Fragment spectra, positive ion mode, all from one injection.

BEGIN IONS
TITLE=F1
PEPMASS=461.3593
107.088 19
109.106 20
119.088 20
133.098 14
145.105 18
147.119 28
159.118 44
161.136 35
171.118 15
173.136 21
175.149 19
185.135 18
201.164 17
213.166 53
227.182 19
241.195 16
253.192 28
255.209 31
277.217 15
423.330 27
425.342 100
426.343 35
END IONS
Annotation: Best ion formula, uncertain: C29H49O4+. A better scan would help confirm this. Retention 6.2 min.

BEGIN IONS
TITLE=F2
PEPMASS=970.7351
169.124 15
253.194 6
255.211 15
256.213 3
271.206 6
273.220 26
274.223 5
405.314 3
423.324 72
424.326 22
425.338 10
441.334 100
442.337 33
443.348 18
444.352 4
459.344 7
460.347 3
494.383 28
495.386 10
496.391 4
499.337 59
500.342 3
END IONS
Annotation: Best ion formula, uncertain: C58H100NO10+. Another ion of the same compound would help confirm this. Estimated probability 0.56. Retention 6.1 min.
Fragment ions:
  169.124: C10H17O2+
  253.194: C19H25+
  255.211: C19H27+
  271.206: C19H27O+
  273.220: C19H29O+
  423.324: C29H43O2+
  499.337: C38H43+

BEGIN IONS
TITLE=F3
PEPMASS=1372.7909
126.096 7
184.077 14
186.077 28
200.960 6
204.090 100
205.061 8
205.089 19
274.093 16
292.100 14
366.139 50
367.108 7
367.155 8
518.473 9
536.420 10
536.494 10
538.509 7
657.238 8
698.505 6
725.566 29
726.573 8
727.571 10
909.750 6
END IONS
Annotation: Best ion formula, uncertain: C65H118N3O27+. Estimated probability 0.56. Retention 7.7 min.
Ranked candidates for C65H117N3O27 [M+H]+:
  CCCCCCCCCCCCCC=CC(O)C(COC1OC(CO)C(OC2OC(CO)C(OC3OC(CO)C(O)C(O)C3NC(C)=O)C(OC3(C(=O)O)CC(O)C(NC(=O)CO)C(C(O)C(O)CO)O3)C2O)C(O)C1O)NC(=O)CCCCCCCCCCCCCCC 0.20
  GM2 t18:0/16:1, CCCCCCC=CCCCCCCCC(=O)NC(COC1OC(CO)C(OC2OC(CO)C(OC3OC(CO)C(O)C(O)C3NC(C)=O)C(OC3(C(=O)O)CC(O)C(NC(C)=O)C(C(O)C(O)CO)O3)C2O)C(O)C1O)C(O)C(O)CCCCCCCCCCCCCC 0.16
  other 0.64
Fragment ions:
  184.077: C12H10NO+
  186.077: C8H12NO4+
  205.061: C10H9N2O3+
  274.093: C11H16NO7+
  367.155: C22H23O5+

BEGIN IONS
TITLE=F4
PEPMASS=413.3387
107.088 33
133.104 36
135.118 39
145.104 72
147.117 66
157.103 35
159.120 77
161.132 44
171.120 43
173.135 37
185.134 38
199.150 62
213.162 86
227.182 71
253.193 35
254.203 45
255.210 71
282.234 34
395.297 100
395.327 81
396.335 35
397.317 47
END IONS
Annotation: Best ion formula, uncertain: C28H45O2+. Another ion of the same compound would help confirm this. Retention 6.3 min.

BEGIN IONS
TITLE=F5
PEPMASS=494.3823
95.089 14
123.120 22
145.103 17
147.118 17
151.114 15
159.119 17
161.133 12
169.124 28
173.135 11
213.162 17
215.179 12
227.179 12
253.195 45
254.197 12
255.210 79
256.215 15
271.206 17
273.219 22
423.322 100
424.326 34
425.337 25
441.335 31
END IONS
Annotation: Best ion formula, uncertain: C29H52NO5+. Retention 6.1 min.

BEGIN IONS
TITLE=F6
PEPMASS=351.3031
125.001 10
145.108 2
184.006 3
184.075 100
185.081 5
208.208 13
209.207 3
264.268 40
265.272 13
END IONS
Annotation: Candidate ion formulas, none certain: C21H39N2O2+ 0.09. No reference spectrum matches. Retention 6.7 min.

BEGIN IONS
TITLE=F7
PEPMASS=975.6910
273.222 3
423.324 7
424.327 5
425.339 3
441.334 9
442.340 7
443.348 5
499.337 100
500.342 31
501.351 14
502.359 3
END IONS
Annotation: Best ion formula, uncertain: C58H96NaO10+. Another ion of the same compound would help confirm this. Estimated probability 0.58. Retention 6.1 min.
Fragment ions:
  441.334: C27H46NaO3+
  443.348: C27H48NaO3+

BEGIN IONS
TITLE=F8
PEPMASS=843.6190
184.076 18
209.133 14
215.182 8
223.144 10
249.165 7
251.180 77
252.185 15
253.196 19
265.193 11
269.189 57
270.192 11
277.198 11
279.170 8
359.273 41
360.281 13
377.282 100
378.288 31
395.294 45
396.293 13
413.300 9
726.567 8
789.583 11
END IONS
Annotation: A weak lead: PC 38:4;O, C46H84NO9P, [M+NH4]+. Estimated probability 0.61. Retention 7.1 min.
Fragment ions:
  184.076: C12H10NO+
  209.133: C16H17+
  215.182: C16H23+
  223.144: C12H19N2O2+
  249.165: C19H21+
  277.198: C21H25+
  279.170: C15H23N2O3+
  396.293: C26H38NO2+
  789.583: C42H82N2O9P+

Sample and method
Source given for the study: animalia
Mass spectrometer: maXis
Preparation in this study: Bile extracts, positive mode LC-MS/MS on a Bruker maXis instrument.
Method: positive mode LC-MS/MS, maXis
Material: bile
Data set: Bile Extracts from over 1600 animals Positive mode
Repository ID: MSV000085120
